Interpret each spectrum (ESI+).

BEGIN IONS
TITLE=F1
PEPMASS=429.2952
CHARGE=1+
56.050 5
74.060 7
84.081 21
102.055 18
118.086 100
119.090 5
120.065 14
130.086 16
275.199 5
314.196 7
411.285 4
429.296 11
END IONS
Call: Ranked ion formulas (unconfirmed): C22H41N2O6+ (score 0.60, explains 89%). Top candidate: [M+H]+ of C22H40N2O6. Under C22H41N2O6+: assigned ions: 411.285 C22H39N2O5+, 314.196 C16H28NO5+, 130.086 C6H12NO2+, 120.065 C4H10NO3+, 118.086 C5H12NO2+, 102.055 C4H8NO2+, 84.081 C5H10N+, 74.060 C3H8NO+, 56.050 C3H6N+. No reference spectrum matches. Eluted at 198 s.

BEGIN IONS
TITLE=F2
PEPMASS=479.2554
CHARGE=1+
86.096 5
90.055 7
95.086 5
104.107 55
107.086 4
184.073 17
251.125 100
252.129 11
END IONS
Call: By mass alone: 104.107 C5H14NO+, 90.055 C3H8NO2+. Formula: undetermined. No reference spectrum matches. Eluted at 209 s.

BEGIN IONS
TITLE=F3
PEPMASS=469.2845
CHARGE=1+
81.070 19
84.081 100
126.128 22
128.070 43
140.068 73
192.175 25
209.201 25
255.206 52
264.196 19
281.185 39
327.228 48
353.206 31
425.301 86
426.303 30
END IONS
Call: By mass alone: 126.128 C8H16N+, 84.081 C5H10N+, 81.070 C6H9+. Formula: undetermined. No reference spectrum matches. Eluted at 219 s.

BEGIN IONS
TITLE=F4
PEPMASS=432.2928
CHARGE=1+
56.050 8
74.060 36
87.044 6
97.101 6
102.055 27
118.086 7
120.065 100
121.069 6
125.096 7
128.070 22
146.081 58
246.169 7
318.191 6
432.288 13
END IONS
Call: By mass alone: 146.081 C6H12NO3+, 120.065 C4H10NO3+, 118.086 C5H12NO2+, 102.055 C4H8NO2+, 97.101 C7H13+, 87.044 C4H7O2+, 74.060 C3H8NO+, 56.050 C3H6N+. Ranked ion formulas (unconfirmed): C22H42NO7+ (score 0.14, explains 93%). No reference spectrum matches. Eluted at 200 s.

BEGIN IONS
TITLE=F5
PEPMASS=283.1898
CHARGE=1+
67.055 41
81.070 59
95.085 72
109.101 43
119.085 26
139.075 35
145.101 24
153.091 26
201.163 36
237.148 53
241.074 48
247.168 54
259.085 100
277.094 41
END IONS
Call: Ion formula C16H27O4+; adduct and structure open. Eluted at 191 s.
Peak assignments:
  67.055 = C5H7+
  81.070 = C6H9+
  95.085 = C7H11+
  109.101 = C8H13+
  119.085 = C9H11+
  139.075 = C8H11O2+
  145.101 = C11H13+
  153.091 = C9H13O2+
  201.163 = C15H21+ loss of CH6O4
  237.148 = C14H21O3+ loss of C2H6O
  247.168 = C16H23O2+ loss of 2 H2O

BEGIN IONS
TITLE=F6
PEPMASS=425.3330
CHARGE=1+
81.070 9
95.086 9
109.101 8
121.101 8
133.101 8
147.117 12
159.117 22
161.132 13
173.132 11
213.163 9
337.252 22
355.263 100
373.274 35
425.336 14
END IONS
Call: Tentative composition C22H46N2NaO4+. This ion alone may not settle the call. Some main peaks are unassigned, so the spectrum may be mixed. Eluted at 232 s.

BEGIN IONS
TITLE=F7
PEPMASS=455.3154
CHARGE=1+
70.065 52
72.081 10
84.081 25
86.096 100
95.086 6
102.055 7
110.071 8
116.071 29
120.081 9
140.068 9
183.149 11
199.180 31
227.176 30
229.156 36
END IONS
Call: By mass alone: 120.081 C8H10N+, 116.071 C5H10NO2+, 102.055 C4H8NO2+, 95.086 C7H11+, 86.096 C5H12N+, 84.081 C5H10N+, 72.081 C4H10N+, 70.065 C4H8N+. Formula: undetermined. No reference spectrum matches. Eluted at 168 s.

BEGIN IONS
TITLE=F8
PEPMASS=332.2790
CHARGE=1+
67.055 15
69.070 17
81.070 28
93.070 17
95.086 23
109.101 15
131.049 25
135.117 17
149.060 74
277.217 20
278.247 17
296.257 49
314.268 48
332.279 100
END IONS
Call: Tentative composition C18H38NO4+. Eluted at 177 s.
Peak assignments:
  67.055 = C5H7+
  69.070 = C5H9+
  81.070 = C6H9+
  93.070 = C7H9+
  95.086 = C7H11+
  109.101 = C8H13+
  135.117 = C10H15+
  278.247 = C18H32NO+ loss of 3 H2O
  296.257 = C18H34NO2+ loss of 2 H2O
  314.268 = C18H36NO3+ loss of H2O
  332.279 = precursor

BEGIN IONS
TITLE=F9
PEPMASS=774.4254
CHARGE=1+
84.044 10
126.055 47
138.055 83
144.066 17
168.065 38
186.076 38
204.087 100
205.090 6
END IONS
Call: By mass alone: 144.066 C6H10NO3+, 84.044 C4H6NO+. Formula: undetermined. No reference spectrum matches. Eluted at 206 s.

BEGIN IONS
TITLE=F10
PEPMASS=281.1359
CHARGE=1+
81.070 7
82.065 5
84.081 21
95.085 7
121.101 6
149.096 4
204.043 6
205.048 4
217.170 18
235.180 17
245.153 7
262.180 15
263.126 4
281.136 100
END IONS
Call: Precursor loses H2O to 263.126. By mass alone: 121.101 C9H13+, 95.085 C7H11+, 84.081 C5H10N+, 82.065 C5H8N+, 81.070 C6H9+. Formula: undetermined. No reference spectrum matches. Eluted at 174 s.

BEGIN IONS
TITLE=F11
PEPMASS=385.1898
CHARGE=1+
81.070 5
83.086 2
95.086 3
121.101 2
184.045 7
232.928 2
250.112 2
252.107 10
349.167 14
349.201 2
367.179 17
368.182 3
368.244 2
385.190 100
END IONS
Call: Precursor loses H2O to 367.179, 2 H2O to 349.167. By mass alone: 121.101 C9H13+, 95.086 C7H11+, 83.086 C6H11+, 81.070 C6H9+. Formula: undetermined. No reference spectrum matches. Eluted at 221 s.

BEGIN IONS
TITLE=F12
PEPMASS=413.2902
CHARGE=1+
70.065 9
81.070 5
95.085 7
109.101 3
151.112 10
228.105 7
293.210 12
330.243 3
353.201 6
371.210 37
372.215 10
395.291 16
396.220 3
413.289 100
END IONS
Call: By mass alone: 151.112 C10H15O+, 109.101 C8H13+, 95.085 C7H11+, 81.070 C6H9+, 70.065 C4H8N+. Formula: undetermined. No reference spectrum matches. Eluted at 226 s.

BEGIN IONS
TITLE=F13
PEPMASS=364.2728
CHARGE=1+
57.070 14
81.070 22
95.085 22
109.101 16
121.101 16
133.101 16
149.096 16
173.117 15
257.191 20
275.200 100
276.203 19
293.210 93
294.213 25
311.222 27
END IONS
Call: By mass alone: 133.101 C10H13+, 121.101 C9H13+, 109.101 C8H13+, 95.085 C7H11+, 81.070 C6H9+, 57.070 C4H9+. Formula: undetermined. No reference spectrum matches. Eluted at 216 s.

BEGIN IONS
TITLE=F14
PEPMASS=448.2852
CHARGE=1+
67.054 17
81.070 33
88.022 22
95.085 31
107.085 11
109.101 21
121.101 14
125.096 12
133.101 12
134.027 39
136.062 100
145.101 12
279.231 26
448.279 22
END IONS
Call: By mass alone: 145.101 C11H13+, 133.101 C10H13+, 121.101 C9H13+, 109.101 C8H13+, 107.085 C8H11+, 95.085 C7H11+, 81.070 C6H9+, 67.054 C5H7+. Formula: undetermined. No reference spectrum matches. Eluted at 206 s.

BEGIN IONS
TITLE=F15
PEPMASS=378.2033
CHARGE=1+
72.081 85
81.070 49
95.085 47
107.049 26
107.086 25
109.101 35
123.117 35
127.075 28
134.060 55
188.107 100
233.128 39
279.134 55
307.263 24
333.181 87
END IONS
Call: Precursor loses CH3NO to 333.181. By mass alone: 123.117 C9H15+, 109.101 C8H13+, 107.086 C8H11+, 95.085 C7H11+, 81.070 C6H9+, 72.081 C4H10N+. Formula: undetermined. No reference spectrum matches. Eluted at 199 s.

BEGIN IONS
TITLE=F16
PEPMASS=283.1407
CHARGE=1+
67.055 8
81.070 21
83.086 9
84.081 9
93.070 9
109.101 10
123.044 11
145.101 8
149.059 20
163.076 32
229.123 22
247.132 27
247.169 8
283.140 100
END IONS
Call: Tentative composition C12H19N4O4+. The call may need more than this one scan. Eluted at 180 s.
Peak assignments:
  67.055 = C5H7+
  81.070 = C6H9+
  83.086 = C6H11+
  84.081 = C5H10N+
  93.070 = C7H9+
  109.101 = C8H13+
  123.044 = C7H7O2+
  149.059 = C9H9O2+
  163.076 = C10H11O2+
  283.140 = precursor

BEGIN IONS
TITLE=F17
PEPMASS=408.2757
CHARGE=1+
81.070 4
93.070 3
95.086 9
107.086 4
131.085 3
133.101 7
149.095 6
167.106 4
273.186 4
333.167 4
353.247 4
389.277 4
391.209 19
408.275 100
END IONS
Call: Tentative composition C23H38NO5+. A better scan would help confirm this. Eluted at 195 s.
Peak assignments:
  81.070 = C6H9+
  93.070 = C7H9+
  95.086 = C7H11+
  107.086 = C8H11+
  131.085 = C10H11+
  133.101 = C10H13+
  149.095 = C10H13O+
  167.106 = C10H15O2+
  273.186 = C18H25O2+
  408.275 = precursor

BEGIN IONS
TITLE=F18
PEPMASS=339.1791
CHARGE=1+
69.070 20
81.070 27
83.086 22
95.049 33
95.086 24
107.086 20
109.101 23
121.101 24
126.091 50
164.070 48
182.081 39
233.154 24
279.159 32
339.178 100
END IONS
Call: Precursor loses C2H4O2 to 279.159. By mass alone: 121.101 C9H13+, 109.101 C8H13+, 107.086 C8H11+, 95.086 C7H11+, 83.086 C6H11+, 81.070 C6H9+, 69.070 C5H9+. Formula: undetermined. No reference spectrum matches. Eluted at 175 s.

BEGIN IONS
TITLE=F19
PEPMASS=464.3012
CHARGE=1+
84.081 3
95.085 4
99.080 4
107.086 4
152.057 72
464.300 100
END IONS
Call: By mass alone: 107.086 C8H11+, 95.085 C7H11+. Formula: undetermined. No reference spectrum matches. Eluted at 199 s.

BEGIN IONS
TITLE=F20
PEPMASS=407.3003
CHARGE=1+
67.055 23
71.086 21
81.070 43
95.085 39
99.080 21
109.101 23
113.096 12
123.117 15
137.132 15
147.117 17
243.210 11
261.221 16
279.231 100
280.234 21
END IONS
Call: Likely formula C21H42O7 ([M+H]+, ion C21H43O7+). Class: Fatty Acyls. Eluted at 228 s.
Peak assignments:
  67.055 = C5H7+
  71.086 = C5H11+
  81.070 = C6H9+
  95.085 = C7H11+
  99.080 = C6H11O+
  109.101 = C8H13+
  113.096 = C7H13O+
  123.117 = C9H15+
  137.132 = C10H17+
  147.117 = C11H15+
  243.210 = C18H27+
  261.221 = C18H29O+
  279.231 = C18H31O2+

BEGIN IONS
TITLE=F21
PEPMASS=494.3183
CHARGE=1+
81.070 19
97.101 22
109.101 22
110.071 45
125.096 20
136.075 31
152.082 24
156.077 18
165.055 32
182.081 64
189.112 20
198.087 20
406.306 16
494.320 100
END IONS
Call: Likely formula C26H43N3O6 ([M+H]+, ion C26H44N3O6+). A better scan would help confirm this. Eluted at 224 s.
Chance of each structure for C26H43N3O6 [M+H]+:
  CC(=O)N(C(=O)CCCCCCCCCCCCCCCCC(=O)O)C(Cc1cnc[nH]1)C(=O)O (in silico), p=13%
  other, p=87%
Peak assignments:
  81.070 = C6H9+
  97.101 = C7H13+
  109.101 = C8H13+
  110.071 = C5H8N3+
  125.096 = C8H13O+
  136.075 = C8H10NO+
  152.082 = C7H10N3O+
  156.077 = C6H10N3O2+
  165.055 = C9H9O3+
  182.081 = C9H12NO3+
  189.112 = C9H17O4+
  198.087 = C8H12N3O3+
  406.306 = C23H40N3O3+ loss of C3H4O3
  494.320 = precursor

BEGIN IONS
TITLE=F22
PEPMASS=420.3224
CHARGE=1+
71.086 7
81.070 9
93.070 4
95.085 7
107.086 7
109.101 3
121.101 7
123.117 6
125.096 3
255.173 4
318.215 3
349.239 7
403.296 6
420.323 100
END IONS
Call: Precursor loses NH3 to 403.296. Ranked ion formulas (unconfirmed): C24H42N3O3+ (score 0.88, explains 89%); C22H47NO4P+ (score 0.10, explains 92%). Top candidate: [M+H]+ of C24H41N3O3. Under C24H42N3O3+: peaks explained: 403.296 C24H39N2O3+, 318.215 C18H28N3O2+, 125.096 C8H13O+, 123.117 C9H15+, 121.101 C9H13+, 109.101 C8H13+, 107.086 C8H11+, 95.085 C7H11+, 93.070 C7H9+, 81.070 C6H9+, 71.086 C5H11+. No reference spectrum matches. Eluted at 189 s.

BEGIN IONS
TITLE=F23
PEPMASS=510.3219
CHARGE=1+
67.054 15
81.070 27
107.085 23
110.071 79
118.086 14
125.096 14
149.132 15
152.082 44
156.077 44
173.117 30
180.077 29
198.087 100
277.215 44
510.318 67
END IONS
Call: By mass alone: 149.132 C11H17+, 118.086 C5H12NO2+, 107.085 C8H11+, 81.070 C6H9+, 67.054 C5H7+. Formula: undetermined. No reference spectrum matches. Eluted at 195 s.

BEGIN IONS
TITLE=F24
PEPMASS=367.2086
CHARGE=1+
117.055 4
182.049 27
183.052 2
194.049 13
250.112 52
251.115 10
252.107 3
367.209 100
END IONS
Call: Ion formula C18H32NaO6+; adduct and structure open. This ion alone may not settle the call. Some main peaks are unassigned, so the spectrum may be mixed. Eluted at 232 s.

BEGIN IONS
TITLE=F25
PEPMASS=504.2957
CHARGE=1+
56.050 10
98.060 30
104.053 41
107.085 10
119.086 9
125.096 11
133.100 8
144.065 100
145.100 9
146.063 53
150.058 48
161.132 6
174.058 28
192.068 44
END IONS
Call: Likely formula C25H45NO7S ([M+H]+, ion C25H46NO7S+). Eluted at 197 s.
Peak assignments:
  56.050 = C3H6N+
  98.060 = C5H8NO+
  104.053 = C4H10NS+
  107.085 = C8H11+
  119.086 = C9H11+
  125.096 = C8H13O+
  133.100 = C10H13+
  144.065 = C6H10NO3+
  146.063 = C6H12NOS+
  150.058 = C5H12NO2S+
  161.132 = C12H17+
  174.058 = C7H12NO2S+
  192.068 = C7H14NO3S+

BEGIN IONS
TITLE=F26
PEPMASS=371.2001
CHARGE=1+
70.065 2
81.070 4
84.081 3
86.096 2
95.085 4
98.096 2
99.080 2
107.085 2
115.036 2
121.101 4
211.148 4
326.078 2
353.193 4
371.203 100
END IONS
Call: By mass alone: 121.101 C9H13+, 107.085 C8H11+, 98.096 C6H12N+, 95.085 C7H11+, 86.096 C5H12N+, 84.081 C5H10N+, 81.070 C6H9+, 70.065 C4H8N+. Formula: undetermined. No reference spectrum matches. Eluted at 172 s.

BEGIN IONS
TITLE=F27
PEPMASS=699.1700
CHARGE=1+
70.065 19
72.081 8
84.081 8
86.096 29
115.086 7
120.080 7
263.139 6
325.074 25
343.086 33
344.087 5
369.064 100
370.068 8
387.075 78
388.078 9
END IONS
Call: By mass alone: 120.080 C8H10N+, 115.086 C5H11N2O+, 86.096 C5H12N+, 84.081 C5H10N+, 72.081 C4H10N+, 70.065 C4H8N+. Ranked ion formulas (unconfirmed): C29H35N2O16S+ (score 0.16, explains 92%). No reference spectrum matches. Eluted at 173 s.

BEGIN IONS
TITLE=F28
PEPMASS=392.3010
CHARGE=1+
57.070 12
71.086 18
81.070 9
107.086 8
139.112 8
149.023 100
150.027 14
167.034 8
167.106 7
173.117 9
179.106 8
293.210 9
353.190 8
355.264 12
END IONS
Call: By mass alone: 107.086 C8H11+, 81.070 C6H9+, 71.086 C5H11+, 57.070 C4H9+. Formula: undetermined. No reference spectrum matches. Eluted at 221 s.

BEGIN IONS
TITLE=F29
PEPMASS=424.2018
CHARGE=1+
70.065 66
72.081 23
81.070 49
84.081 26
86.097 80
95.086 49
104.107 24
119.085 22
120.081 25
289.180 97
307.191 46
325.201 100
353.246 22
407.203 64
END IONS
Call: By mass alone: 120.081 C8H10N+, 119.085 C9H11+, 104.107 C5H14NO+, 95.086 C7H11+, 86.097 C5H12N+, 84.081 C5H10N+, 81.070 C6H9+, 72.081 C4H10N+, 70.065 C4H8N+. Formula: undetermined. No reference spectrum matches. Eluted at 166 s.

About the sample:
Source: Mus musculus
Acquired on: Q Exactive
Study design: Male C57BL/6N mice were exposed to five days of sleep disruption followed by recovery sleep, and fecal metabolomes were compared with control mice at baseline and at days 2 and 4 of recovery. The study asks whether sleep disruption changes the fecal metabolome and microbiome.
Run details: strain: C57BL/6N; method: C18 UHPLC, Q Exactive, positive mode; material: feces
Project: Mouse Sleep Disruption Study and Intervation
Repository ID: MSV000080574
